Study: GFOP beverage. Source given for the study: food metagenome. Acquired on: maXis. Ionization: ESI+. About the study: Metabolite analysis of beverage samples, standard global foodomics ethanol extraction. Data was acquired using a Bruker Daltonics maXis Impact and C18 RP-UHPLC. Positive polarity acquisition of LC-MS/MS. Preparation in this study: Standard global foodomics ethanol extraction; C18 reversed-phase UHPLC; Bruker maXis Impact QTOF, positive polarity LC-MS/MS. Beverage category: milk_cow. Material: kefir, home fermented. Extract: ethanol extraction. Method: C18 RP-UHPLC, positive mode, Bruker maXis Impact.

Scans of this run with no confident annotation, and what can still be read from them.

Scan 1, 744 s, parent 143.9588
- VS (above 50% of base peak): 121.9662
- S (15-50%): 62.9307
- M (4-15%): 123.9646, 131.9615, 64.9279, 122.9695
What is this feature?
Reads as inorganic or metal-containing ion.

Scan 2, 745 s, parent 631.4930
- VS (above 50% of base peak): 631.4920 [C37H68NaO6+ (precursor)]
- M (4-15%): 493.4305, 327.2552 [C19H35O4+], 515.4096 [C31H56NaO4+ loss of C6H12O2], 459.3503, 349.2350
- W (below 4%): 465.3972 [C29H53O4+ loss of C8H15NaO2], 437.3621, 438.3687, 328.2542, 494.4332, 155.1442 [C10H19O+], 467.4071, 99.0791 [C6H11O+], 109.1030, 350.2380, 488.3855, 409.3284
Identity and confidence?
The ion is C37H68NaO6+.

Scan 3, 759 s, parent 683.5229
- VS (above 50% of base peak): 617.5116, 683.5255 [C41H72NaO6+ (precursor)]
- S (15-50%): 618.5168, 366.1400
- M (4-15%): 619.5193, 365.1385, 337.1071, 338.1131, 381.3020 [C23H41O4+], 301.2125 [C18H30NaO2+], 573.4846
Annotation?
Tentative composition C41H72NaO6+.

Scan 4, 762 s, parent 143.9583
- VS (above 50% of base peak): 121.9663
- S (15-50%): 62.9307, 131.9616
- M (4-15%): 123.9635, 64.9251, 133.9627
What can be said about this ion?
Reads as inorganic or metal-containing ion.

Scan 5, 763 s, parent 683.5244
- VS (above 50% of base peak): 683.5234 [C41H72NaO6+ (precursor)]
- S (15-50%): 617.5100
- M (4-15%): 618.5151, 366.1333, 573.4854, 619.4852 [C36H68NaO6+ loss of C5H4], 338.1142, 365.1424, 574.4914
Which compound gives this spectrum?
Tentative composition C41H72NaO6+.

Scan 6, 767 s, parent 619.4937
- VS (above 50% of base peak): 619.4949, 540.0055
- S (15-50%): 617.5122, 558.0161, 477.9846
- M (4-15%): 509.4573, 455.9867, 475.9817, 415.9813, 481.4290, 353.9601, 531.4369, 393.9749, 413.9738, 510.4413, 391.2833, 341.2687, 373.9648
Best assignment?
The ion is C36H68NaO6+. Some main peaks are unassigned, so the spectrum may be mixed.

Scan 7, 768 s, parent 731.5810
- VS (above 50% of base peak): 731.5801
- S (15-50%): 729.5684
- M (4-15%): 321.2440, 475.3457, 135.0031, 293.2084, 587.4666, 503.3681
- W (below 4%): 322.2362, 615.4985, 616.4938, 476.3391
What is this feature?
Formula candidates: C40H79N2O9+ (94% of fragment height).

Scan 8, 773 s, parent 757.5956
- VS (above 50% of base peak): 757.5970 [C45H82NaO7+ (precursor)]
- S (15-50%): 619.4968 [C38H67O6+ loss of C7H15NaO], 321.2405
- M (4-15%): 755.4595, 620.4950, 755.5806, 135.0041 [C5H4NaO3+], 618.5134, 475.3360 [C27H48NaO5+], 293.2047, 437.3647 [C27H49O4+], 641.5065 [C39H70NaO5+ loss of C6H12O2]
Identity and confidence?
Tentative composition C45H82NaO7+.
